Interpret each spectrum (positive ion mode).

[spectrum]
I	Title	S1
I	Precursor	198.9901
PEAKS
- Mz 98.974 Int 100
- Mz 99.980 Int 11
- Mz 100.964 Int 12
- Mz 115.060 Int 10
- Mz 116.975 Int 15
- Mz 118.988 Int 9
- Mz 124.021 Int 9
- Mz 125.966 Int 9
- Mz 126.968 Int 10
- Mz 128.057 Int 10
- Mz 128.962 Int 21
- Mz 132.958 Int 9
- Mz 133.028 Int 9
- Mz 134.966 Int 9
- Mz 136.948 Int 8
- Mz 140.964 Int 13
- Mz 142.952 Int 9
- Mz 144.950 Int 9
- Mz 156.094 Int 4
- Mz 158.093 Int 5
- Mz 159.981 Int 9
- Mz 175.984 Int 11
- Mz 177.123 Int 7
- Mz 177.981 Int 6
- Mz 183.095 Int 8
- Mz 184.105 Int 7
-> Formula candidates: C7H4ClN2O3+ (57% of fragment height). The first would be C7H3ClN2O3 as [M+H]+. If C7H4ClN2O3+: fragments: 159.981 C5H3ClNO3+, 126.968 C4ClN2O+, 116.975 C4H2ClO2+, 98.974 C3ClN2+. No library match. RT = 5.7 min

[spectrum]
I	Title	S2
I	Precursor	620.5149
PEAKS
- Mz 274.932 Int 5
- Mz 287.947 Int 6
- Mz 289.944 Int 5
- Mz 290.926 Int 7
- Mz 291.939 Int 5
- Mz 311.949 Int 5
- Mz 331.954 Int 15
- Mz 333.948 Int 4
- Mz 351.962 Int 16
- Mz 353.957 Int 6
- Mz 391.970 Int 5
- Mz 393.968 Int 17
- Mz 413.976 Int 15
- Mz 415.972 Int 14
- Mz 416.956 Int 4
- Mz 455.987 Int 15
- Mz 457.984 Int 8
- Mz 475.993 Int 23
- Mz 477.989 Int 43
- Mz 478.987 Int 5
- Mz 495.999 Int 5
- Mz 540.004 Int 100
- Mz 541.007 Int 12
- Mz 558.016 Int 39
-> Ion formula probably C38H70NO5+. Some main peaks are unassigned, so the spectrum may be mixed. RT = 0.5 min

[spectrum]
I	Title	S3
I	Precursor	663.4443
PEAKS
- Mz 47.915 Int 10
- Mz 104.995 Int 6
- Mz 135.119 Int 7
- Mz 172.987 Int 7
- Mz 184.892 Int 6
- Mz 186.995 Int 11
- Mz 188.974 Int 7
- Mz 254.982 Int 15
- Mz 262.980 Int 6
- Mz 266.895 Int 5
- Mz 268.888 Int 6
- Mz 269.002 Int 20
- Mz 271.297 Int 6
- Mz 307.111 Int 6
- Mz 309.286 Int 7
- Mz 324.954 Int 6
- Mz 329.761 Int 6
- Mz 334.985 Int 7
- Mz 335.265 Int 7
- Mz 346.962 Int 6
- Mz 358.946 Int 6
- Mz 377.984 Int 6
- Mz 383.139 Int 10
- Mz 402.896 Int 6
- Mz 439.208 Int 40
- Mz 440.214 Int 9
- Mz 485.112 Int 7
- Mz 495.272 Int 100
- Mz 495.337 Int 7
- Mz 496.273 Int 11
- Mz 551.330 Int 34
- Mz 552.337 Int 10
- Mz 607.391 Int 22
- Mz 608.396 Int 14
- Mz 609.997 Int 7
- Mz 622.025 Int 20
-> Ion formula probably C42H64O4P+. A better scan would help confirm this. RT = 8.6 min.
Fragment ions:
  607.391: C38H56O4P+ (loss of C4H8)
  551.330: C34H48O4P+
  439.208: C26H32O4P+
  383.139: C22H24O4P+
  271.297: C18H39O+
  135.119: C10H15+
Chance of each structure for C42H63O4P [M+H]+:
  Tris(2,4-di-tert-butylphenyl)phosphate, CC(C)(C)c1ccc(OP(=O)(Oc2ccc(C(C)(C)C)cc2C(C)(C)C)Oc2ccc(C(C)(C)C)cc2C(C)(C)C)c(C(C)(C)C)c1: 0.24
  tris(2,6-ditert-butylphenyl) phosphate, CC(C)(C)c1cccc(C(C)(C)C)c1OP(=O)(Oc1c(C(C)(C)C)cccc1C(C)(C)C)Oc1c(C(C)(C)C)cccc1C(C)(C)C: 0.03
  none of these: 0.73

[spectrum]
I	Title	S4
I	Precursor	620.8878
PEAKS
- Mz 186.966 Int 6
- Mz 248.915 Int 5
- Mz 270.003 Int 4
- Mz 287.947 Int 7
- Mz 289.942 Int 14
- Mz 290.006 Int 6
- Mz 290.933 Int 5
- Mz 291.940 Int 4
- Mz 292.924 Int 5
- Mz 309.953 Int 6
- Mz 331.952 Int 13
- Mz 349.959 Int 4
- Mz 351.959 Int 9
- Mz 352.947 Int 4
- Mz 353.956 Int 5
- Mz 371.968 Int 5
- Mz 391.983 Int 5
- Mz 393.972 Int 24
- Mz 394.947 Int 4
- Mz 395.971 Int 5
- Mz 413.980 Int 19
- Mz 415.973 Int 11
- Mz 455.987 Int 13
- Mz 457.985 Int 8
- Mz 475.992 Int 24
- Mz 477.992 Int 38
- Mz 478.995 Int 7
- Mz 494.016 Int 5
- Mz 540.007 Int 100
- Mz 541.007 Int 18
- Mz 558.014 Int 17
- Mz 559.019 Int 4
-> Likely inorganic or metal-containing ion. RT = 5.0 min

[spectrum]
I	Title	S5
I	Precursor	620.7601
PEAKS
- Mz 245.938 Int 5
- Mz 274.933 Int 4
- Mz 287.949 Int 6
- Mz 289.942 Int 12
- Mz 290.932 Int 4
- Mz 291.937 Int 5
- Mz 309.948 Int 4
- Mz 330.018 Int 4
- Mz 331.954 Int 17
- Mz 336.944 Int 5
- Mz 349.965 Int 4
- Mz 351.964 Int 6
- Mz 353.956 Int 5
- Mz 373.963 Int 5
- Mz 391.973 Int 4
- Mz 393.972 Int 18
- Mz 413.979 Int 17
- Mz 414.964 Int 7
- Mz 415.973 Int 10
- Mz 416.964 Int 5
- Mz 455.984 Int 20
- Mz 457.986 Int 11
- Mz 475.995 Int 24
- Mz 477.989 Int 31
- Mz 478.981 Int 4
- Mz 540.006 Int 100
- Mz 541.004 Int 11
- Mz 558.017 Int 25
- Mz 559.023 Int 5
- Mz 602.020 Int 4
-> Likely inorganic or metal-containing ion. RT = 4.1 min

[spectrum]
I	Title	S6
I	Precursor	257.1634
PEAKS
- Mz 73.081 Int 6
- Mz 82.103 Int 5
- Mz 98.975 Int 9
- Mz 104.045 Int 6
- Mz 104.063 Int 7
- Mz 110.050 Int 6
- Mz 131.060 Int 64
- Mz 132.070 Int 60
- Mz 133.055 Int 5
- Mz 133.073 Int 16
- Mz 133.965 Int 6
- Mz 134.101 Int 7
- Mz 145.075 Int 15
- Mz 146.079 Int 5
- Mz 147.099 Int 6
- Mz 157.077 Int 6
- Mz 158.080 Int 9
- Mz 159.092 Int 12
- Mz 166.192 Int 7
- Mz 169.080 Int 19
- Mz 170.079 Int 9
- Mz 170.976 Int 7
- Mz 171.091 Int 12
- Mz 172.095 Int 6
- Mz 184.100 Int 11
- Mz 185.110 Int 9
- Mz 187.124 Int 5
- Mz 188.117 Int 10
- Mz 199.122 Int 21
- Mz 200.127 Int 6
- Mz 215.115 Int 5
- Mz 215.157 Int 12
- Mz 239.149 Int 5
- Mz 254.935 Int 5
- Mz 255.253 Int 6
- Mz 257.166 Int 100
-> Ion formula probably C16H21N2O+. A better scan would help confirm this. RT = 3.2 min.
Fragment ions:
  257.166: C16H21N2O+ precursor
  199.122: C13H15N2+ (loss of C3H6O)
  187.124: C12H15N2+ (loss of C4H6O)
  171.091: C11H11N2+ (loss of C5H10O)
  159.092: C10H11N2+ (loss of C6H10O)
  157.077: C10H9N2+
  145.075: C9H9N2+
  131.060: C8H7N2+

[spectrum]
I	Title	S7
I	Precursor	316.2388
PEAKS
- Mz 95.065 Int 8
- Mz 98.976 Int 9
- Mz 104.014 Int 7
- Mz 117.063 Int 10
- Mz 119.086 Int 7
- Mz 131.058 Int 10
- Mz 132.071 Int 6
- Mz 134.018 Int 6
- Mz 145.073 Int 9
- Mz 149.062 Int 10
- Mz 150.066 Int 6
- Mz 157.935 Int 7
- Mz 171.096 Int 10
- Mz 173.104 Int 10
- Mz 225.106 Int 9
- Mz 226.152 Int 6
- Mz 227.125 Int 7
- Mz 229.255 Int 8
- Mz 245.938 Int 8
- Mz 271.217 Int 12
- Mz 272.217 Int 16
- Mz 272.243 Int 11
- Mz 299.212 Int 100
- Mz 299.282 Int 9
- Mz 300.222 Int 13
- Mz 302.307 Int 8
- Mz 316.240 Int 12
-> Precursor loses NH3 to 299.212, CH3NO to 271.217. Formula candidates: C19H30N3O+ (25% of fragment height). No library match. RT = 4.5 min

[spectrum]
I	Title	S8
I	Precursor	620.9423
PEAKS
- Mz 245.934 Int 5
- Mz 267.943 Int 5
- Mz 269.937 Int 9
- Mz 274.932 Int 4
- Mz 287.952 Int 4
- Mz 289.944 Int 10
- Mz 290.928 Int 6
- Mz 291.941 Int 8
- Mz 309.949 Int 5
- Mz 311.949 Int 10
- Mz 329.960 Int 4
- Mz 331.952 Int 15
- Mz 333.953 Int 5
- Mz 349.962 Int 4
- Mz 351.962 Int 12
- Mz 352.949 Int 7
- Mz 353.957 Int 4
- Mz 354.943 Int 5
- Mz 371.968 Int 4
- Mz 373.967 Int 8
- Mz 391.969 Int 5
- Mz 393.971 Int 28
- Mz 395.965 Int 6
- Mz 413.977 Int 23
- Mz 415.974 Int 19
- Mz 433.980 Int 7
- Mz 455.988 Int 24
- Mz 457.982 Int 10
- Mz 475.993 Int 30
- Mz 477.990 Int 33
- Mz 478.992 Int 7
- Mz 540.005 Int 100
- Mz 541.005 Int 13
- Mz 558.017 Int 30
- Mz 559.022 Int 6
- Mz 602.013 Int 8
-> Likely inorganic or metal-containing ion. RT = 2.7 min

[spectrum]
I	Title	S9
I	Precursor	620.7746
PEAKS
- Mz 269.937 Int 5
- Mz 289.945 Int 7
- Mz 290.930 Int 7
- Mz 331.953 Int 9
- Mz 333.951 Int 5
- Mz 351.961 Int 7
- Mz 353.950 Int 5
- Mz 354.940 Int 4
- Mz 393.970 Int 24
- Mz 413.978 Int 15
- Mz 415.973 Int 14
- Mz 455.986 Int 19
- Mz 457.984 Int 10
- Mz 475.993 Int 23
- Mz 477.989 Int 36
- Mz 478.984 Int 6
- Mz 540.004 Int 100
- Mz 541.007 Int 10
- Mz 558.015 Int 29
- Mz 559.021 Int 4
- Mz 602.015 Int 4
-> Likely inorganic or metal-containing ion. RT = 1.0 min

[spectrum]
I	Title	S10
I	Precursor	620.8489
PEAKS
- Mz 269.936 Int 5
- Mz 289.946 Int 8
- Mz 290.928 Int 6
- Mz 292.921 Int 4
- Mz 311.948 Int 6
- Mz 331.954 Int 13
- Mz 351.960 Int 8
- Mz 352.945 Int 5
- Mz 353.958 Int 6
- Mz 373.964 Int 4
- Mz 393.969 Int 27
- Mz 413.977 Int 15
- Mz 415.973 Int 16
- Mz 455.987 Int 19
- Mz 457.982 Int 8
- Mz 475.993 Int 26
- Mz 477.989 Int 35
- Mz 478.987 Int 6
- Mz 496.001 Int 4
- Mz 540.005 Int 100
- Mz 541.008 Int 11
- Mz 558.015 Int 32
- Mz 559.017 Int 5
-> Likely inorganic or metal-containing ion. RT = 0.6 min

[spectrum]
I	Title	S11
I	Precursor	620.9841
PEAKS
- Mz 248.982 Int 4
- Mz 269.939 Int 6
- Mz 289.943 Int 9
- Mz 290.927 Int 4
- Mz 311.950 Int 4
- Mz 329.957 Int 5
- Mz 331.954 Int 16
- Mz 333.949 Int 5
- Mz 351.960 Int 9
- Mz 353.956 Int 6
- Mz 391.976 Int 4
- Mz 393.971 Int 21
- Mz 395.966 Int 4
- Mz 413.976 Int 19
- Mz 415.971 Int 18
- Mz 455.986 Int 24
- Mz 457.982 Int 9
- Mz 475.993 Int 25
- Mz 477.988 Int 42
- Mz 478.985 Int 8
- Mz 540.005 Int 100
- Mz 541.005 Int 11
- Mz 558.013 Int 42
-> Likely inorganic or metal-containing ion. RT = 1.1 min

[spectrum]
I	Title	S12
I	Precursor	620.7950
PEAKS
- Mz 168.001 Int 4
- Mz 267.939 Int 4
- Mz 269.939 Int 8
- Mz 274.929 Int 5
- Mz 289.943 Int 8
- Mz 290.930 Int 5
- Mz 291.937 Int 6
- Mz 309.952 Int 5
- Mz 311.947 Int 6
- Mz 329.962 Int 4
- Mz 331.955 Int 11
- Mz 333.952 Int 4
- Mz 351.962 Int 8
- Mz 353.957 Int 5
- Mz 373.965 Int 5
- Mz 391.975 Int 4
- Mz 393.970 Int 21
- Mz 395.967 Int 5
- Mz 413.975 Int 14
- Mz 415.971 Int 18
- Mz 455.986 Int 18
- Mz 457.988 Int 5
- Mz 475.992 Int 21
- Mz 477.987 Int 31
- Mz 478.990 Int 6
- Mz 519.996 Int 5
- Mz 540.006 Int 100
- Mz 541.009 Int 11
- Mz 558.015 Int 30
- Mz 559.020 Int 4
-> Likely inorganic or metal-containing ion. RT = 0.2 min

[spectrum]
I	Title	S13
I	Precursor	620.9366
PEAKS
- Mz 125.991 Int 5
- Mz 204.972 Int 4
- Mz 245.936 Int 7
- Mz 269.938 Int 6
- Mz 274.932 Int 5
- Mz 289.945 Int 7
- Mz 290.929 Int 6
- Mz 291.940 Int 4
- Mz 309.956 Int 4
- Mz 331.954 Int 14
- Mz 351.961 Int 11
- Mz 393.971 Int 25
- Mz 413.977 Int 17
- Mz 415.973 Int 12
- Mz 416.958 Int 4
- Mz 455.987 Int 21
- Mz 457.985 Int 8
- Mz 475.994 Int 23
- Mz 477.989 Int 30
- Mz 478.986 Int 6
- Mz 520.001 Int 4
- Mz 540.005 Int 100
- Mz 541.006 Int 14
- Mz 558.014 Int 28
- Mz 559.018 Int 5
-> Likely inorganic or metal-containing ion. RT = 0.8 min

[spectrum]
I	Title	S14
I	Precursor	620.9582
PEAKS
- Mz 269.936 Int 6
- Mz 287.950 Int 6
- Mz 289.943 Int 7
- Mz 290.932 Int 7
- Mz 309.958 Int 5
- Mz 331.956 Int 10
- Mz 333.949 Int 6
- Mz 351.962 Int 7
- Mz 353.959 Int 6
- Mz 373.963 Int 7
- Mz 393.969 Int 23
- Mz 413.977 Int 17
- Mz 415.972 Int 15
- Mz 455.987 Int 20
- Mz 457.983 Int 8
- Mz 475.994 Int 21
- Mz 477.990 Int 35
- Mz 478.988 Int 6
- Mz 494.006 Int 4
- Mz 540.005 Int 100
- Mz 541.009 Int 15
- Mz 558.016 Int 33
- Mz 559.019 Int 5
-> Likely inorganic or metal-containing ion. RT = 2.5 min

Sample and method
Instrument: impact
Preparation in this study: Sea surface water extracted on C18 or carbon solid phase; aerosol collected as sea spray; injections of 5-20 uL; reversed-phase LC on Bruker maXis Impact QTOF.
Method: injection 20 uL
Extract: carbon solid-phase filter
Material: sea surface water
Title: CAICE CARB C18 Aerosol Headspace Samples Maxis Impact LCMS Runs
